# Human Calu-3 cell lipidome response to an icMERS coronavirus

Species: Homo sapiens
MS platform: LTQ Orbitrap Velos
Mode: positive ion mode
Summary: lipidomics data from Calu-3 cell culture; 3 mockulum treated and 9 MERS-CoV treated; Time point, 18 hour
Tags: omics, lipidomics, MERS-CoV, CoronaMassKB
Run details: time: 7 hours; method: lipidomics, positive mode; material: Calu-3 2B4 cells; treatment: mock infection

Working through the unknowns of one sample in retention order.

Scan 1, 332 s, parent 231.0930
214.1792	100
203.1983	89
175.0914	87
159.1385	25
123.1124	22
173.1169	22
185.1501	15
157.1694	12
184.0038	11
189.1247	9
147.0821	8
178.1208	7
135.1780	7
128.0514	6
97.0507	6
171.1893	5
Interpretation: Unassigned.

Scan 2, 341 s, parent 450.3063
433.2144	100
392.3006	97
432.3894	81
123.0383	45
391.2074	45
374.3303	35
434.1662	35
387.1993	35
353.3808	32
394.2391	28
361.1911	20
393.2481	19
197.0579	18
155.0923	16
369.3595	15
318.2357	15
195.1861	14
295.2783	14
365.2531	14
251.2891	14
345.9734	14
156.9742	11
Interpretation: Small ions: 155.0923 C6H11N4O+.

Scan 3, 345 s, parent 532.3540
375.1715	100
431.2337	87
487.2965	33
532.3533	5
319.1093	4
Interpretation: Candidate ion formulas, none certain: C31H51NO4P+ (96% of fragment height). Losses from the precursor: C2H7N to 487.2965.

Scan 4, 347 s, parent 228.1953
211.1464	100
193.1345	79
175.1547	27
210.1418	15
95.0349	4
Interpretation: Best ion formula, uncertain: C13H26NO2+. This scan alone may not settle the call. Much of the strong signal is not assigned to this ion.

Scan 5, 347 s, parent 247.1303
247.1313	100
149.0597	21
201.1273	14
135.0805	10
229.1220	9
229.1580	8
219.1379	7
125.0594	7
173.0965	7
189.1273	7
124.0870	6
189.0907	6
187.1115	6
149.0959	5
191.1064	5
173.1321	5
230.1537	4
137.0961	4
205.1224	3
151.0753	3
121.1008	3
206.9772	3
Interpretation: Best ion formula, uncertain: C15H19O3+.
Annotated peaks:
- 247.1313 = C15H19O3+ precursor
- 229.1220 = C15H17O2+ (H2O lost)
- 219.1379 = C14H19O2+ (CO lost)
- 205.1224 = C13H17O2+ (C2H2O lost)
- 201.1273 = C14H17O+ (CH2O2 lost)
- 191.1064 = C12H15O2+ (C3H4O lost)
- 189.1273 = C13H17O+ (C2H2O2 lost)
- 189.0907 = C12H13O2+ (C3H6O lost)
- 187.1115 = C13H15O+ (C2H4O2 lost)
- 173.1321 = C13H17+ (C2H2O3 lost)
- 173.0965 = C12H13O+ (C3H6O2 lost)
- 151.0753 = C9H11O2+ (C6H8O lost)
- 149.0959 = C10H13O+ (C5H6O2 lost)
- 149.0597 = C9H9O2+ (C6H10O lost)
- 137.0961 = C9H13O+ (C6H6O2 lost)
- 135.0805 = C9H11O+ (C6H8O2 lost)
- 125.0594 = C7H9O2+ (C8H10O lost)
- 121.1008 = C9H13+ (C6H6O3 lost)

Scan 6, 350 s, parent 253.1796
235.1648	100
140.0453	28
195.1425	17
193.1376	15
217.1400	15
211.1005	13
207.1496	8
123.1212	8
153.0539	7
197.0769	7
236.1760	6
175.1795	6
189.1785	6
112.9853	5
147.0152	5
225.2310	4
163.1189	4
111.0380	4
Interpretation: Best ion formula, uncertain: C15H25O3+. Much of the strong signal is not assigned to this ion.

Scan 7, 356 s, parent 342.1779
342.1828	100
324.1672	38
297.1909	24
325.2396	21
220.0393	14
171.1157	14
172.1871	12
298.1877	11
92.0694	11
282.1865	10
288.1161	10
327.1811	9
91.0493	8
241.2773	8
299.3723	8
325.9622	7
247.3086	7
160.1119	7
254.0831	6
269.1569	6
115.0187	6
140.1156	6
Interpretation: Losses from the precursor: H2O to 324.1672, CO2 to 298.1877. Small ions: 160.1119 C11H14N+.

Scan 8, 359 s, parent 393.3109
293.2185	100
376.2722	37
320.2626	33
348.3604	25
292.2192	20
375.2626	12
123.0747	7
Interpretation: Best ion formula, uncertain: C23H41N2O3+. This scan alone may not settle the call. Much of the strong signal is not assigned to this ion.

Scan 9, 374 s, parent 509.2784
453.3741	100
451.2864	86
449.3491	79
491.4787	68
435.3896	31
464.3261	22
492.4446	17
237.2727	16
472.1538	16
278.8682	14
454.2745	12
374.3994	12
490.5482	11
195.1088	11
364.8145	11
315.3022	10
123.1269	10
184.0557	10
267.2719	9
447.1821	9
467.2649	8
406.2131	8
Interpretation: Best ion formula, uncertain: C29H43NaO4P+. Another ion of the same compound would help confirm this.

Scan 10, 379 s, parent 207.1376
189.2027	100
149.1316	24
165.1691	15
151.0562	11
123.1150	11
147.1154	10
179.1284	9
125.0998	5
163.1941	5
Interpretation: The ion is C13H19O2+. This scan alone may not settle the call. Much of the strong signal is not assigned to this ion.

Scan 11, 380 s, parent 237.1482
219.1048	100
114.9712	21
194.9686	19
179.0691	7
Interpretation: The ion is C14H21O3+. This scan alone may not settle the call. Much of the strong signal is not assigned to this ion.

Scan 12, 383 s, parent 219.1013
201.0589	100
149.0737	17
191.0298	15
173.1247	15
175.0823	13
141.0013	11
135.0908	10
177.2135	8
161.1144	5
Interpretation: The ion is C13H15O3+. This scan alone may not settle the call. Much of the strong signal is not assigned to this ion.

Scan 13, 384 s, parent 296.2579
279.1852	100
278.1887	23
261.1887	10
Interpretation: The ion is C18H34NO2+. This scan alone may not settle the call. Much of the strong signal is not assigned to this ion.

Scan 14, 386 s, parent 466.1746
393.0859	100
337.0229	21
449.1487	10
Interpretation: Best ion formula, uncertain: C19H34NO8P2+. Another ion of the same compound would help confirm this.
Annotated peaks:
- 449.1487 = C19H31O8P2+ (NH3 lost)
- 393.0859 = C15H23O8P2+ (C4H11N lost)
- 337.0229 = C11H15O8P2+ (C8H19N lost)

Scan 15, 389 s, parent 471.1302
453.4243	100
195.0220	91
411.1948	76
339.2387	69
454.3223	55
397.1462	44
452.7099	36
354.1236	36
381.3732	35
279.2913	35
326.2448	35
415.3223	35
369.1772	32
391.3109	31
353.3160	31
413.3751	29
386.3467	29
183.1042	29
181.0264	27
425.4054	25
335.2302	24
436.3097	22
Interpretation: Best ion formula, uncertain: C19H30NaO8P2+. Another ion of the same compound would help confirm this.

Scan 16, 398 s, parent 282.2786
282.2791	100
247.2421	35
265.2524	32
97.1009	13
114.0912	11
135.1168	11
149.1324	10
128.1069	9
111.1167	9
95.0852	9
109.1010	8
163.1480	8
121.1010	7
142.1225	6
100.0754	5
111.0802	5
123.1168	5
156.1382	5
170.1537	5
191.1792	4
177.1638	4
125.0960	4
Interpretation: A weak lead: FA 18:1 amide, C18H35NO, [M+H]+.
Annotated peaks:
- 282.2791 = C18H36NO+ precursor
- 265.2524 = C18H33O+ (NH3 lost)
- 247.2421 = C18H31+ (H2O + NH3 lost)
- 170.1537 = C10H20NO+ (C8H16 lost)
- 156.1382 = C9H18NO+ (C9H18 lost)
- 149.1324 = C11H17+ (C7H19NO lost)
- 142.1225 = C8H16NO+ (C10H20 lost)
- 135.1168 = C10H15+ (C8H21NO lost)
- 128.1069 = C7H14NO+ (C11H22 lost)
- 125.0960 = C8H13O+ (C10H23N lost)
- 123.1168 = C9H15+ (C9H21NO lost)
- 121.1010 = C9H13+ (C9H23NO lost)
- 114.0912 = C6H12NO+ (C12H24 lost)
- 111.1167 = C8H15+ (C10H21NO lost)
- 111.0802 = C7H11O+ (C11H25N lost)
- 109.1010 = C8H13+ (C10H23NO lost)
- 100.0754 = C5H10NO+ (C13H26 lost)
- 97.1009 = C7H13+ (C11H23NO lost)
- 95.0852 = C7H11+ (C11H25NO lost)

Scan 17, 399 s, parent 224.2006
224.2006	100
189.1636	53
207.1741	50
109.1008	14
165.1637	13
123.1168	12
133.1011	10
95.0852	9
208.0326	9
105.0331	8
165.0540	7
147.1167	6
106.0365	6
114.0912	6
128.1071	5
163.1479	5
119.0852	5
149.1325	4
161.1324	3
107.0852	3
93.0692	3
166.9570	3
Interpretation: A weak lead: FA 14:2 amide, C14H25NO, [M+H]+.
Annotated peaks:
- 224.2006 = C14H26NO+ precursor
- 207.1741 = C14H23O+ (NH3 lost)
- 189.1636 = C14H21+ (H2O + NH3 lost)
- 165.1637 = C12H21+ (C2H5NO lost)
- 163.1479 = C12H19+ (C2H7NO lost)
- 161.1324 = C12H17+ (C2H9NO lost)
- 149.1325 = C11H17+ (C3H9NO lost)
- 147.1167 = C11H15+ (C3H11NO lost)
- 128.1071 = C7H14NO+ (C7H12 lost)
- 123.1168 = C9H15+ (C5H11NO lost)
- 119.0852 = C9H11+ (C5H15NO lost)
- 114.0912 = C6H12NO+ (C8H14 lost)
- 109.1008 = C8H13+ (C6H13NO lost)
- 107.0852 = C8H11+ (C6H15NO lost)
- 95.0852 = C7H11+ (C7H15NO lost)
- 93.0692 = C7H9+ (C7H17NO lost)

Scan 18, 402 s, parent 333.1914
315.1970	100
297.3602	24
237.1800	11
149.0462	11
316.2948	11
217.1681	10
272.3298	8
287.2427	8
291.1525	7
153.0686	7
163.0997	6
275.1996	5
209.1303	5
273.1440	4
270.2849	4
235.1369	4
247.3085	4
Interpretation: The ion is C17H25N4O3+. This scan alone may not settle the call. Much of the strong signal is not assigned to this ion.

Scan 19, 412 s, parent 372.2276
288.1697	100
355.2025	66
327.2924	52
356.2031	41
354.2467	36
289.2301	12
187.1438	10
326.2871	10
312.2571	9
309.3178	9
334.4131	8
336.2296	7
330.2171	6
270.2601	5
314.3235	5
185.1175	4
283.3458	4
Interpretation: Best ion formula, uncertain: C21H30N3O3+.
Annotated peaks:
- 355.2025 = C21H27N2O3+ (NH3 lost)
- 330.2171 = C19H28N3O2+ (C2H2O lost)
- 288.1697 = C16H22N3O2+ (C5H8O lost)
- 187.1438 = C9H19N2O2+ (C12H11NO lost)
- 185.1175 = C10H17O3+ (C11H13N3 lost)

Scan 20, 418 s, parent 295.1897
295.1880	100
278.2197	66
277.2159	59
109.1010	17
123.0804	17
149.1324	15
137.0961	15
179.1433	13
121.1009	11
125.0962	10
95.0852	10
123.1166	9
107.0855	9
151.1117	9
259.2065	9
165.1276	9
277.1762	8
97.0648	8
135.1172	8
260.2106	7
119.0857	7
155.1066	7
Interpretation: Losses from the precursor: C6H10O4 to 149.1324. Small ions: 165.1276 C11H17O+, 155.1066 C9H15O2+, 151.1117 C10H15O+, 149.1324 C11H17+, 137.0961 C9H13O+, 135.1172 C10H15+, 125.0962 C8H13O+, 123.1166 C9H15+, 123.0804 C8H11O+, 121.1009 C9H13+, 119.0857 C9H11+, 109.1010 C8H13+, 107.0855 C8H11+, 97.0648 C6H9O+, 95.0852 C7H11+.

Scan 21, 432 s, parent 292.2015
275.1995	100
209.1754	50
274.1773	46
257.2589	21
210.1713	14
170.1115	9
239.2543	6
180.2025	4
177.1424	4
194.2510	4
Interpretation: Best ion formula, uncertain: C16H26N3O2+. This scan alone may not settle the call.

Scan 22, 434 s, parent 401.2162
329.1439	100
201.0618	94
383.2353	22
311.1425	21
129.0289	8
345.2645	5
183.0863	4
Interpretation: The ion is C20H33O8+. This scan alone may not settle the call. Much of the strong signal is not assigned to this ion.
